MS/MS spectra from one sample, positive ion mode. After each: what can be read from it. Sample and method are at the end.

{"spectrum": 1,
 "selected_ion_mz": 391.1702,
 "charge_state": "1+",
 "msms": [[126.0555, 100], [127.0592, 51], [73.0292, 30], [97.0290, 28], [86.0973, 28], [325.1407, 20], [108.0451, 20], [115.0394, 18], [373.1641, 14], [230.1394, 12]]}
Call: Small ions: 126.0555 C6H8NO2+, 115.0394 C5H7O3+, 108.0451 C6H6NO+, 97.0290 C5H5O2+, 86.0973 C5H12N+, 73.0292 C3H5O2+. Elutes at 279 s.

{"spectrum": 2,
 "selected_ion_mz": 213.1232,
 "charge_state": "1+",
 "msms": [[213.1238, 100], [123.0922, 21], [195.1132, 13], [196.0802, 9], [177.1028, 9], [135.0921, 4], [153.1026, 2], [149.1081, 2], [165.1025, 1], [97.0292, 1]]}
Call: C10H17N2O3+; most likely C10H16N2O3 as [M+H]+. No structure assigned. Elutes at 279 s.
Peaks:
97.0292: C5H5O2+
123.0922: C7H11N2+ (C3H6O3 lost)
135.0921: C8H11N2+ (C2H6O3 lost)
149.1081: C9H13N2+ (CH2O2 + H2O lost)
153.1026: C8H13N2O+ (C2H4O2 lost)
165.1025: C9H13N2O+ (CH4O2 lost)
177.1028: C10H13N2O+ (2 H2O lost)
195.1132: C10H15N2O2+ (H2O lost)
213.1238: C10H17N2O3+ (precursor)

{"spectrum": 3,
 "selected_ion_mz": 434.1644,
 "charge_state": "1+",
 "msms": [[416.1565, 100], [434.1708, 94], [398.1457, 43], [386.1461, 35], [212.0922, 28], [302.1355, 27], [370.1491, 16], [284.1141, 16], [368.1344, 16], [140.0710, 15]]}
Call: Losses from the precursor: H2O to 416.1565, 2 H2O to 398.1457. Small ions: 140.0710 C7H10NO2+. Elutes at 279 s.

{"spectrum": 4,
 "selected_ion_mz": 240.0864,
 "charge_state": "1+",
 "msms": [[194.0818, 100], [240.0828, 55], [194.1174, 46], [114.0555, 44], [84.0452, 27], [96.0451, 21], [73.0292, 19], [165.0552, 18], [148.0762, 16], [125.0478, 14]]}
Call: Losses from the precursor: CH2O2 to 194.0818, C2H5NO2 to 165.0552. Small ions: 114.0555 C5H8NO2+, 96.0451 C5H6NO+, 84.0452 C4H6NO+, 73.0292 C3H5O2+. Elutes at 279 s.

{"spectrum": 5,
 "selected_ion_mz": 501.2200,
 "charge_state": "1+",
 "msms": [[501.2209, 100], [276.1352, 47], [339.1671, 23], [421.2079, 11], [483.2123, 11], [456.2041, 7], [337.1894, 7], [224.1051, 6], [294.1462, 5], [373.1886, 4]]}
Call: Losses from the precursor: H2O to 483.2123. Elutes at 280 s.

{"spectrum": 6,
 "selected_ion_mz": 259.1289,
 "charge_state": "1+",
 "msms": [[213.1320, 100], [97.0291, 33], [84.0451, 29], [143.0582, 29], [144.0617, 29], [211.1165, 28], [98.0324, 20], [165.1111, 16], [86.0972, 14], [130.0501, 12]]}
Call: Small ions: 130.0501 C5H8NO3+, 97.0291 C5H5O2+, 86.0972 C5H12N+, 84.0451 C4H6NO+. Elutes at 280 s.

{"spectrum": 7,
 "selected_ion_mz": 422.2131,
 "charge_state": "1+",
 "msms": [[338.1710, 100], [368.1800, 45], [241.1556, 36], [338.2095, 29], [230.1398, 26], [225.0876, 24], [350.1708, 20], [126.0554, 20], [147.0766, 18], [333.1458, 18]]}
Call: C17H32N3O9+; most likely C17H31N3O9 as [M+H]+. No structure assigned. Elutes at 280 s.
Peaks:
126.0554: C6H8NO2+
147.0766: C5H11N2O3+
225.0876: C10H13N2O4+
230.1398: C11H20NO4+
241.1556: C12H21N2O3+
333.1458: C17H21N2O5+ (H11NO4 lost)

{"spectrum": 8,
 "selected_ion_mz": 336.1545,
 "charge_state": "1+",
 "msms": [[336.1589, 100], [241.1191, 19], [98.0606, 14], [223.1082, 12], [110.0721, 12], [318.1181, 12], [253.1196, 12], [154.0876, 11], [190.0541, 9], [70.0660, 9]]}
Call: Small ions: 110.0721 C5H8N3+, 98.0606 C5H8NO+, 70.0660 C4H8N+. Tentative formulas, best first: C16H22N3O5+ 0.48. Elutes at 280 s.

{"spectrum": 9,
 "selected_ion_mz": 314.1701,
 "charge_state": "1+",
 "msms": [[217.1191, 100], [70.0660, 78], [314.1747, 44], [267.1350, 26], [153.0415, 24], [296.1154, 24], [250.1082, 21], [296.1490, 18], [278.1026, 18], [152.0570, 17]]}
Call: Small ions: 70.0660 C4H8N+. Elutes at 280 s.

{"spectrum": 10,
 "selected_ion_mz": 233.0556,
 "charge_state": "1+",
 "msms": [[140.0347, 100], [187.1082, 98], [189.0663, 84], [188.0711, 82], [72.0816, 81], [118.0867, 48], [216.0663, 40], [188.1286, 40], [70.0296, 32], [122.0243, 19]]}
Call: Losses from the precursor: CO2 to 189.0663. Small ions: 140.0347 C6H6NO3+, 70.0296 C3H4NO+. Elutes at 281 s.

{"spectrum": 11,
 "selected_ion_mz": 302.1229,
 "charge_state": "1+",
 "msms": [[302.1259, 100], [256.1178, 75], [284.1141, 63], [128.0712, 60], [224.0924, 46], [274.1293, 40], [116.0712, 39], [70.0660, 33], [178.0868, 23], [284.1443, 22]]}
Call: Ion formula C13H20NO7+; adduct and structure open. Elutes at 281 s.
Peaks:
70.0660: C4H8N+
116.0712: C5H10NO2+
128.0712: C6H10NO2+
178.0868: C10H12NO2+
224.0924: C11H14NO4+ (C2H6O3 lost)
274.1293: C12H20NO6+ (CO lost)
284.1141: C13H18NO6+ (H2O lost)
302.1259: C13H20NO7+ (precursor)

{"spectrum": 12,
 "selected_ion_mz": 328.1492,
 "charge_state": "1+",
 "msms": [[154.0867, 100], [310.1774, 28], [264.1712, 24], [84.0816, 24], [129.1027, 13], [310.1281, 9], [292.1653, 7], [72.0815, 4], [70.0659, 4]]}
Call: Small ions: 154.0867 C8H12NO2+, 129.1027 C6H13N2O+, 84.0816 C5H10N+. Elutes at 281 s.

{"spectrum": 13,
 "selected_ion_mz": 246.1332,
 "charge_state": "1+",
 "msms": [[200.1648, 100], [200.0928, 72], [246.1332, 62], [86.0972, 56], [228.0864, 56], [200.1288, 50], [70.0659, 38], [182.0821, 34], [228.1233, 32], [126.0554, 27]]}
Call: Losses from the precursor: H2O to 228.1233, CH2O2 to 200.1288, C2H6O to 200.0928. Small ions: 126.0554 C6H8NO2+, 86.0972 C5H12N+, 70.0659 C4H8N+. Elutes at 281 s.

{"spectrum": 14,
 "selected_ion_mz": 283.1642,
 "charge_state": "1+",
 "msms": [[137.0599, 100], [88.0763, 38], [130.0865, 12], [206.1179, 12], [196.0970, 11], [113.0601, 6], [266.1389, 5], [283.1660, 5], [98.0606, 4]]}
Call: Tentative formulas, best first: C14H23N2O4+ 0.76. If right, neutral C14H22N2O4, [M+H]+. Under C14H23N2O4+: main product ions: 206.1179 C12H16NO2+, 196.0970 C10H14NO3+, 137.0599 C8H9O2+, 130.0865 C6H12NO2+, 113.0601 C6H9O2+, 98.0606 C5H8NO+, 88.0763 C4H10NO+. Elutes at 281 s.

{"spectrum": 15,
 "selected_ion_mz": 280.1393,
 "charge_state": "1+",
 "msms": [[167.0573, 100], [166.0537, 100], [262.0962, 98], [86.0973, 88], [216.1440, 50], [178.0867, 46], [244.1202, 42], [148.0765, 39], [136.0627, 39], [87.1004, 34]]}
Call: Ion formula probably C11H22NO7+. Elutes at 281 s.

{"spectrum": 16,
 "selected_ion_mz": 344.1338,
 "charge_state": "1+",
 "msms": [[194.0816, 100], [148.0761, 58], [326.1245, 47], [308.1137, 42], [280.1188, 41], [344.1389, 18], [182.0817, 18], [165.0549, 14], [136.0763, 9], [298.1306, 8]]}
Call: Likely N-Fructosyl tyrosine, O=C(O)C(Cc1ccc(O)cc1)NCC1(O)OC(CO)C(O)C1O or a close isomer (C15H21NO8, [M+H]+). Elutes at 281 s.
Peaks:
136.0763: C8H10NO+
148.0761: C9H10NO+
165.0549: C9H9O3+
182.0817: C9H12NO3+
194.0816: C10H12NO3+
280.1188: C14H18NO5+ (CH2O2 + H2O lost)
298.1306: C14H20NO6+ (CH2O2 lost)
308.1137: C15H18NO6+ (2 H2O lost)
326.1245: C15H20NO7+ (H2O lost)
344.1389: C15H22NO8+ (precursor)
Candidates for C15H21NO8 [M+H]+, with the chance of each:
N-Fructosyl tyrosine, O=C(O)C(Cc1ccc(O)cc1)NCC1(O)OC(CO)C(O)C1O (26%)
N-(1-deoxy-fructopyranos-1-yl)-tyrosine betaine, O=C(O)C(Cc1ccc(O)cc1)NCC1(O)OCC(O)C(O)C1O (15%)
O=C(O)C(Cc1ccc(O)cc1)NCC(=O)C(O)C(O)C(O)CO (3%)
other (56%)

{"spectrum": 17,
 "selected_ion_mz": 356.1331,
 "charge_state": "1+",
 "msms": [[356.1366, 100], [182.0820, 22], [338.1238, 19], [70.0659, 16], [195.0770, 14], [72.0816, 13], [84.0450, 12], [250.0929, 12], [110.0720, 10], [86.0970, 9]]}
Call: Losses from the precursor: H2O to 338.1238. Small ions: 110.0720 C5H8N3+, 86.0970 C5H12N+, 84.0450 C4H6NO+, 72.0816 C4H10N+, 70.0659 C4H8N+. Elutes at 281 s.

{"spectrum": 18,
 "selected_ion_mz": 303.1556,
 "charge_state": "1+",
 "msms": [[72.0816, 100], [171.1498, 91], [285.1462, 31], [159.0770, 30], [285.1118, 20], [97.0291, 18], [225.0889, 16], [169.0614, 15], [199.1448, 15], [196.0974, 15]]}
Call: Losses from the precursor: H2O to 285.1462. Tentative formulas, best first: C13H23N2O6+ 0.62. If right, neutral C13H22N2O6, [M+H]+. Under C13H23N2O6+: fragment formulas: 285.1462 C13H21N2O5+, 225.0889 C10H13N2O4+, 199.1448 C10H19N2O2+, 196.0974 C10H14NO3+, 171.1498 C9H19N2O+, 169.0614 C7H9N2O3+, 159.0770 C6H11N2O3+, 97.0291 C5H5O2+, 72.0816 C4H10N+. Elutes at 281 s.

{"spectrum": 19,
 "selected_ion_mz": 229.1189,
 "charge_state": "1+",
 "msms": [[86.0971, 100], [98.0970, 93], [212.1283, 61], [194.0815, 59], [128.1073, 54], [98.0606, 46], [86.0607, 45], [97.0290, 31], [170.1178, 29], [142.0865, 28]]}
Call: Ion formula probably C10H17N2O4+. Elutes at 282 s.
Peaks:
86.0607: C4H8NO+
86.0971: C5H12N+
97.0290: C5H5O2+
98.0606: C5H8NO+
98.0970: C6H12N+
128.1073: C7H14NO+
142.0865: C7H12NO2+ (C3H5NO2 lost)
170.1178: C9H16NO2+ (CHNO2 lost)
194.0815: C10H12NO3+ (H2O + NH3 lost)

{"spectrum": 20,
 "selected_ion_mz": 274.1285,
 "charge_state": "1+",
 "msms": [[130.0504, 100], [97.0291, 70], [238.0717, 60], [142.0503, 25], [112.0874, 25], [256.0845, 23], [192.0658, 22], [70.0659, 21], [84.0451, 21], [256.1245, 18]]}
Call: Ion formula probably C12H20NO6+. Elutes at 282 s.
Peaks:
70.0659: C4H8N+
84.0451: C4H6NO+
97.0291: C5H5O2+
130.0504: C5H8NO3+
142.0503: C6H8NO3+
192.0658: C10H10NO3+ (C2H10O3 lost)

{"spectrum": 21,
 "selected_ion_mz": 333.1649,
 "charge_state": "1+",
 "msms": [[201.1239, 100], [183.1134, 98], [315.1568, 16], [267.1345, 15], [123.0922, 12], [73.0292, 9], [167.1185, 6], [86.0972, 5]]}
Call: Ion formula probably C14H25N2O7+. This ion alone may not settle the call. Elutes at 282 s.
Peaks:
73.0292: C3H5O2+
86.0972: C5H12N+
123.0922: C7H11N2+
167.1185: C9H15N2O+
183.1134: C9H15N2O2+
201.1239: C9H17N2O3+
267.1345: C13H19N2O4+ (CH6O3 lost)
315.1568: C14H23N2O6+ (H2O lost)

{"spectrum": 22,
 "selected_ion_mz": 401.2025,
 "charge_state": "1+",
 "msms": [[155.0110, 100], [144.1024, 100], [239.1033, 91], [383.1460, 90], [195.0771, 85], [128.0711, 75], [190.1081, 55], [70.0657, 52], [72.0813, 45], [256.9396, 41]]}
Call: Small ions: 144.1024 C7H14NO2+, 128.0711 C6H10NO2+, 72.0813 C4H10N+, 70.0657 C4H8N+. Elutes at 282 s.

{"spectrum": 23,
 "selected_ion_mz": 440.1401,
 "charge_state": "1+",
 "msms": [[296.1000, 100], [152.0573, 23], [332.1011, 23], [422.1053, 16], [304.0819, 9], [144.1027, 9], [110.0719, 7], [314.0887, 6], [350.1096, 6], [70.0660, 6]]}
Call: Ion formula probably C17H22N5O9+. A better scan would help confirm this. Elutes at 282 s.
Peaks:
70.0660: C4H8N+
110.0719: C5H8N3+
144.1027: C7H14NO2+
152.0573: C5H6N5O+
296.1000: C11H14N5O5+
314.0887: C13H16NO8+
332.1011: C14H14N5O5+

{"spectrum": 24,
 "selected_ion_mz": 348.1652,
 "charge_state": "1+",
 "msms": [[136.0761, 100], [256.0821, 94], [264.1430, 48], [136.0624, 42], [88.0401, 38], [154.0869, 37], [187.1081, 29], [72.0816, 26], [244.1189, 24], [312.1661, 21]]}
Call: Ion formula probably C15H26NO8+. Elutes at 282 s.
Peaks:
72.0816: C4H10N+
88.0401: C3H6NO2+
136.0761: C8H10NO+
154.0869: C8H12NO2+
244.1189: C11H18NO5+

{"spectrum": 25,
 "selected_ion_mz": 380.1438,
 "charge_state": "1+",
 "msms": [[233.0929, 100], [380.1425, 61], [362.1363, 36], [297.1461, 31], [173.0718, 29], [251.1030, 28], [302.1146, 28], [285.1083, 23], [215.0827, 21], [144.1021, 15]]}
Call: Losses from the precursor: H2O to 362.1363, C5H7NO3 to 251.1030. Small ions: 144.1021 C7H14NO2+. Tentative formulas, best first: C17H22N3O7+ 0.19. Elutes at 282 s.

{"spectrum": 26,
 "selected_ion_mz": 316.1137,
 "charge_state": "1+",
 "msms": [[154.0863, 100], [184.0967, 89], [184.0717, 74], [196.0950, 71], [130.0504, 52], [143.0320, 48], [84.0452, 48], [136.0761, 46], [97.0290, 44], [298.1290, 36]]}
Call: Losses from the precursor: C5H8O4 to 184.0717. Small ions: 136.0761 C8H10NO+, 130.0504 C5H8NO3+, 97.0290 C5H5O2+, 84.0452 C4H6NO+. Elutes at 282 s.

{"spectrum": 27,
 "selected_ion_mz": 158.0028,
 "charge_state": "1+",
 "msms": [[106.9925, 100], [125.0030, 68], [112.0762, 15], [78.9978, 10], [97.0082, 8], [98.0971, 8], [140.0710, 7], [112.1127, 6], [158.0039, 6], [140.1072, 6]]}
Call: No annotation. Elutes at 282 s.

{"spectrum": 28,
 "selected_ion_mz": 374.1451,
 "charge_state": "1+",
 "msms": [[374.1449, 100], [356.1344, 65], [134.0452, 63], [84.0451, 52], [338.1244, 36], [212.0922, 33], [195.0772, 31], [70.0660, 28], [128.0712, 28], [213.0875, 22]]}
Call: Tentative formulas, best first: C16H24NO9+ 0.81. Under C16H24NO9+: assigned ions: 356.1344 C16H22NO8+, 338.1244 C16H20NO7+, 212.0922 C10H14NO4+, 134.0452 C4H8NO4+, 128.0712 C6H10NO2+, 84.0451 C4H6NO+, 70.0660 C4H8N+. Elutes at 282 s.

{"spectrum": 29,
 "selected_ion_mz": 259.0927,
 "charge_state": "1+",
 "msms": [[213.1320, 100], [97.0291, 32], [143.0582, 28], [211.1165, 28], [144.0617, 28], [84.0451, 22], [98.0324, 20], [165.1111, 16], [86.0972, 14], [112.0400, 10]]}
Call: Small ions: 112.0400 C5H6NO2+, 97.0291 C5H5O2+, 86.0972 C5H12N+, 84.0451 C4H6NO+. Elutes at 283 s.

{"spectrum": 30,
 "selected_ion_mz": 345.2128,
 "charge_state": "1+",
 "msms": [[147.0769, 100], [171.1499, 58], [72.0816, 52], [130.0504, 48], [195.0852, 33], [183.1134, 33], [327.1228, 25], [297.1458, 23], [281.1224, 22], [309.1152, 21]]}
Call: Ion formula probably C15H29N4O5+. This ion alone may not settle the call. Elutes at 283 s.
Peaks:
72.0816: C4H10N+
130.0504: C5H8NO3+
147.0769: C5H11N2O3+
171.1499: C9H19N2O+
183.1134: C9H15N2O2+

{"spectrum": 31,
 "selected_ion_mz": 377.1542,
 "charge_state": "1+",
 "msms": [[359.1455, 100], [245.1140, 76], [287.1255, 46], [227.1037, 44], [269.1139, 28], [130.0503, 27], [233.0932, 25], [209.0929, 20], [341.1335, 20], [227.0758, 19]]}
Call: C15H25N2O9+; most likely C15H24N2O9 as [M+H]+. No structure assigned. Elutes at 283 s.
Peaks:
130.0503: C5H8NO3+
209.0929: C10H13N2O3+
227.1037: C10H15N2O4+
233.0932: C12H13N2O3+
245.1140: C10H17N2O5+
269.1139: C12H17N2O5+
287.1255: C12H19N2O6+ (C3H6O3 lost)
359.1455: C15H23N2O8+ (H2O lost)

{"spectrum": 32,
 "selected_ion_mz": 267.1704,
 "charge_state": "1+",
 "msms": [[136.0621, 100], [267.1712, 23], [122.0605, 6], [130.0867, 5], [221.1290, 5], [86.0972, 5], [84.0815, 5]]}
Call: Small ions: 130.0867 C6H12NO2+, 122.0605 C7H8NO+. Elutes at 283 s.

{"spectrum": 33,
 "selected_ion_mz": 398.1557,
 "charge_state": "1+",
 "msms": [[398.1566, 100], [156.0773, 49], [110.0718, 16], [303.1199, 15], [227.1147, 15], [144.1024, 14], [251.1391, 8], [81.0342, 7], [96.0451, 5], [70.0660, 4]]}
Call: Ion formula probably C17H24N3O8+. This ion alone may not settle the call. Elutes at 283 s.
Peaks:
70.0660: C4H8N+
81.0342: C5H5O+
96.0451: C5H6NO+
110.0718: C5H8N3+
144.1024: C7H14NO2+
156.0773: C6H10N3O2+
303.1199: C12H19N2O7+ (C5H5NO lost)
398.1566: C17H24N3O8+ (precursor)

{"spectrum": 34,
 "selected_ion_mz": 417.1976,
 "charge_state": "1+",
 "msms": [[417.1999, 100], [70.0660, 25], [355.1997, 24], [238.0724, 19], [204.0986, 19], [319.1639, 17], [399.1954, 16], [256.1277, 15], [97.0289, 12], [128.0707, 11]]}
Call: Small ions: 128.0707 C6H10NO2+, 97.0289 C5H5O2+. Elutes at 283 s.

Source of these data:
Source given for the study: cereal vinegar sediment (food)
Instrument: Q Exactive HF-X
Preparation in this study: 100 mg sediment extracted with 80% methanol containing 2-chlorophenylalanine, bead grinding, ultrasonication, centrifugation, 0.22 um filtration. Vanquish UHPLC, HSS T3 column, Q Exactive HF-X, positive mode, DDA HCD.
Study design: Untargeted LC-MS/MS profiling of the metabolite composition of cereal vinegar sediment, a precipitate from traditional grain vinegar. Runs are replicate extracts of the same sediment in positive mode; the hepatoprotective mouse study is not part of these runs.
Material: cereal vinegar sediment
Extract: 80% methanol
Method: positive mode, HSS T3, Q Exactive HF-X
Study: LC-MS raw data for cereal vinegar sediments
